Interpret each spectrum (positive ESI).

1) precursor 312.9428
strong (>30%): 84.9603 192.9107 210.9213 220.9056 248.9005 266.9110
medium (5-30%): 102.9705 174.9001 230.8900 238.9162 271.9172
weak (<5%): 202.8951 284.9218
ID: Reads as inorganic or metal-containing ion. Elutes at 720 s.

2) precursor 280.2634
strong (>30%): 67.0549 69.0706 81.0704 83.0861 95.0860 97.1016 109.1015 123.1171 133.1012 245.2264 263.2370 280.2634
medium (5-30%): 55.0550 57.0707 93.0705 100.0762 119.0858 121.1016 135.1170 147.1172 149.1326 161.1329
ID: A weak lead: FA 18:2 amide, C18H33NO, [M+H]+. Elutes at 397 s.
Peak assignments: m/z 55.0550 C4H7+; m/z 57.0707 C4H9+; m/z 67.0549 C5H7+; m/z 69.0706 C5H9+; m/z 81.0704 C6H9+; m/z 83.0861 C6H11+; m/z 93.0705 C7H9+; m/z 95.0860 C7H11+; m/z 97.1016 C7H13+; m/z 100.0762 C5H10NO+; m/z 109.1015 C8H13+; m/z 119.0858 C9H11+; m/z 121.1016 C9H13+; m/z 123.1171 C9H15+; m/z 133.1012 C10H13+; m/z 135.1170 C10H15+; m/z 147.1172 C11H15+; m/z 149.1326 C11H17+; m/z 245.2264 C18H29+ (H2O + NH3 lost); m/z 263.2370 C18H31O+ (NH3 lost); m/z 280.2634 C18H34NO+ (precursor)

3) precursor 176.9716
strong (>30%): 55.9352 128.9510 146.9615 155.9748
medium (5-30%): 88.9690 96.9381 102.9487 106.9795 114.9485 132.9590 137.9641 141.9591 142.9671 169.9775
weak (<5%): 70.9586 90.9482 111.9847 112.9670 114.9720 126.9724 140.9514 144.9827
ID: Best ion formula, uncertain: C3H7Cl2O4+. Elutes at 724 s.
Peak assignments: m/z 114.9720 C2H5Cl2O+ (CH2O3 lost); m/z 128.9510 C2H3Cl2O2+ (CH4O2 lost); m/z 146.9615 C2H5Cl2O3+ (CH2O lost)

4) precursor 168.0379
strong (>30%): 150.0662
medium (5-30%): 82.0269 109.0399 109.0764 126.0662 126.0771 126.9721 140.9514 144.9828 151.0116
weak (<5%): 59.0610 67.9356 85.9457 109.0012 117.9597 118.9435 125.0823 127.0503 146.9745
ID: Precursor loses NH3 to 151.0116. Elutes at 496 s.

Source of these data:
Sample origin: Mus musculus
Instrument: Q Exactive
Sample: treatment: LCMV infection (lymphocytic choriomeningitis virus); method: C18 RP UHPLC, Q Exactive, positive mode; material: blood serum; extract: 80% methanol
Dataset: Lab Serum Samples 11122019
